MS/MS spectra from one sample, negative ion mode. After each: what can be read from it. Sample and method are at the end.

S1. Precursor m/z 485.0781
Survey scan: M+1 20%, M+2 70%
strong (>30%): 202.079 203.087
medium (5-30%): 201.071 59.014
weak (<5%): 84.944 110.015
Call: Small ions: 59.014 C2H3O2-. Candidate ion formulas, none certain: C16H21O17- 0.84; C22H23Cl2O8- 0.15. If right, neutral C16H22O17, [M-H]-. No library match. Elutes at 1.1 min. Collision energy 40.

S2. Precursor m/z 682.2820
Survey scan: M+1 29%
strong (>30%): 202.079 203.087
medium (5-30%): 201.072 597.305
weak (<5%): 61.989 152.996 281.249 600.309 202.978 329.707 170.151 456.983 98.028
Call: No formula scored well. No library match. Elutes at 1.3 min. Collision energy 40.

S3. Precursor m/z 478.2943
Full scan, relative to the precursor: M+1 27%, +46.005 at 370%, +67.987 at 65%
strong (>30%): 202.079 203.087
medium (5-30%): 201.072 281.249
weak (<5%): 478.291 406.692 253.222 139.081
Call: Tentative composition C23H45NO7P-. Class: Glycerophospholipids. Elutes at 1.1 min. Collision energy 40.
Peaks:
- 281.249 = C18H33O2- (C5H12NO5P lost)
- 478.291 = C23H45NO7P- (precursor)

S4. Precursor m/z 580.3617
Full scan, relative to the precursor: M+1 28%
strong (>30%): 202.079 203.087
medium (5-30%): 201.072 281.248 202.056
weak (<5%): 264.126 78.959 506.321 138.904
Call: Tentatively the lipid LPC 18:1 (C26H52NO7P, [M+CH3COO]-). Elutes at 1.2 min. Collision energy 40.
Peaks:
- 281.248 = C18H33O2-

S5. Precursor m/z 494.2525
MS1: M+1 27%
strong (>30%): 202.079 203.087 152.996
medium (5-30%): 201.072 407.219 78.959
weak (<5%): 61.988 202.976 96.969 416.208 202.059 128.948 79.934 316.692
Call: C22H41NO9P-; most likely C22H42NO9P as [M-H]-. No structure assigned. Class: Glycerophospholipids. Elutes at 1.4 min. Collision energy 40.
Peaks:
- 78.959 = O3P-
- 152.996 = C3H6O5P-

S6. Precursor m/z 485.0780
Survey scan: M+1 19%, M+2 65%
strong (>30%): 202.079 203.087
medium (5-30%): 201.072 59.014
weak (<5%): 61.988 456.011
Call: Small ions: 59.014 C2H3O2-. Candidate ion formulas, none certain: C16H21O17- 0.88. If right, neutral C16H22O17, [M-H]-. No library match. Elutes at 1.4 min. Collision energy 40.

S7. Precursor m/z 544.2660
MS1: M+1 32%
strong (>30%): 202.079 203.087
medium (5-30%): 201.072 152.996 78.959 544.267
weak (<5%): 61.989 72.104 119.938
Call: Likely the lipid LPS 18:1 (C24H46NO9P, [M+Na-2H]-). Another ion of the same compound would help confirm this. Elutes at 1.3 min. Collision energy 40.
Peaks:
- 78.959 = O3P-
- 544.267 = C24H44NNaO9P- (precursor)

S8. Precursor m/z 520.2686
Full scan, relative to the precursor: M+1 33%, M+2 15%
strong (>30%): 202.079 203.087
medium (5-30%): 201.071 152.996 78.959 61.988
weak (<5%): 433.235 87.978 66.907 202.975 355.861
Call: Candidate ion formulas, none certain: C24H43NO9P- 0.85. If right, neutral C24H44NO9P, [M-H]-. Assuming C24H43NO9P-: fragment formulas: 433.235 C21H38O7P-, 152.996 C3H6O5P-, 78.959 O3P-. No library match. Elutes at 1.4 min. Collision energy 40.

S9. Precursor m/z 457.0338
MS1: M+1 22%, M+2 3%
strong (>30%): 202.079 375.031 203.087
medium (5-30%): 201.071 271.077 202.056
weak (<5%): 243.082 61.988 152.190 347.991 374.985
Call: Likely copper adduct ion: CuC16H23O9Cl-. Elutes at 1.2 min. Collision energy 40.

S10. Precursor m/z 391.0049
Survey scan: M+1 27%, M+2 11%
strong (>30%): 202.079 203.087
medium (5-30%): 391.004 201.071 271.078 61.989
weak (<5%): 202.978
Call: Candidate ion formulas, none certain: C18H12ClO6S- 0.16. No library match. Elutes at 1.2 min. Collision energy 40.

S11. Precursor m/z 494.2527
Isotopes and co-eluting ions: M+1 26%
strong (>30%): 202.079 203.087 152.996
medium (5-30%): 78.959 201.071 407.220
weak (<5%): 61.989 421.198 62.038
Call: C22H41NO9P-; most likely C22H42NO9P as [M-H]-. No structure assigned. Class: Glycerophospholipids. Elutes at 1.2 min. Collision energy 40.
Peaks:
- 78.959 = O3P-
- 152.996 = C3H6O5P-
- 407.220 = C19H36O7P- (C3H5NO2 lost)

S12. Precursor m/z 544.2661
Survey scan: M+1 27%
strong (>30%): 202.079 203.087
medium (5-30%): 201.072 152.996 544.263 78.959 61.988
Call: Likely the lipid LPS 18:1 (C24H46NO9P, [M+Na-2H]-). Another ion of the same compound would help confirm this. Elutes at 1.4 min. Collision energy 40.
Peaks:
- 78.959 = O3P-
- 544.263 = C24H44NNaO9P- (precursor)

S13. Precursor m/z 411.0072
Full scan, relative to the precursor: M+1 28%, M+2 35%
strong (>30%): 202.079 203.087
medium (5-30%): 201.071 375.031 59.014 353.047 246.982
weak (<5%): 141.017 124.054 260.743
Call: Precursor loses HCl to 375.031. Small ions: 59.014 C2H3O2-. Candidate ion formulas, none certain: C16H14ClN2O5P2- 0.20. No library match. Elutes at 1.2 min. Collision energy 40.

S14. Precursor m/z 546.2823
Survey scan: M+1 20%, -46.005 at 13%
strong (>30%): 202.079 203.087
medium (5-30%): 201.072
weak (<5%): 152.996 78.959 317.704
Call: Candidate ion formulas, none certain: C26H45NO9P- 0.24. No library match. Elutes at 1.4 min. Collision energy 40.

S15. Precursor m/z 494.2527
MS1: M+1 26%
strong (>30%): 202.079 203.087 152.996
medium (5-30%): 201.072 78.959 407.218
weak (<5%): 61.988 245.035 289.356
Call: C22H41NO9P-; most likely C22H42NO9P as [M-H]-. No structure assigned. Class: Glycerophospholipids. Elutes at 1.3 min. Collision energy 40.
Peaks:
- 78.959 = O3P-
- 152.996 = C3H6O5P-

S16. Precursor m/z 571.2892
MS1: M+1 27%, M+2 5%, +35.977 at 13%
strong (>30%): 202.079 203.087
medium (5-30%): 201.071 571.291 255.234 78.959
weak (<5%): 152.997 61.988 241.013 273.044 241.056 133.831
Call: Tentatively the lipid LPI 16:0 (C25H49O12P, [M-H]-). Elutes at 1.5 min. Collision energy 40.
Peaks:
- 78.959 = O3P-
- 152.997 = C3H6O5P-
- 255.234 = C16H31O2-
- 571.291 = C25H48O12P- (precursor)

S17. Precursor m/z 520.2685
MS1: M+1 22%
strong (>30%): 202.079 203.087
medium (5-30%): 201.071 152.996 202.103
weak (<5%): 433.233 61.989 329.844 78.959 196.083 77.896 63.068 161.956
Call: Candidate ion formulas, none certain: C24H43NO9P- 0.88. If right, neutral C24H44NO9P, [M-H]-. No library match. Elutes at 1.3 min. Collision energy 40.

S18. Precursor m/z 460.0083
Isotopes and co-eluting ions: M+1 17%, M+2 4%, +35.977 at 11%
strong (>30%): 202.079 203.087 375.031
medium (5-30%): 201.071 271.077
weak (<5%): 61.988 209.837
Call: Candidate ion formulas, none certain: C21H15ClNO5S2- 0.10. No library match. Elutes at 1.2 min. Collision energy 40.

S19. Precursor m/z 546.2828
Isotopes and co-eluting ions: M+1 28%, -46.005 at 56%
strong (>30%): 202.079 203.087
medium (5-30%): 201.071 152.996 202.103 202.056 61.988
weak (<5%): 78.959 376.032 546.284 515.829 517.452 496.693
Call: Candidate ion formulas, none certain: C26H45NO9P- 0.67. Assuming C26H45NO9P-: peaks explained: 152.996 C3H6O5P-, 78.959 O3P-. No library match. Elutes at 1.2 min. Collision energy 40.

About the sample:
Mass spectrometer: Thermo Orbitrap Exploris 120
Run type: pooled QC
Run details: material: Tumor cells; chromatography: HILIC; Atlantis Premier BEH Z-HILIC Column (2.1 × 100 mm, 1.7 μm)
Study: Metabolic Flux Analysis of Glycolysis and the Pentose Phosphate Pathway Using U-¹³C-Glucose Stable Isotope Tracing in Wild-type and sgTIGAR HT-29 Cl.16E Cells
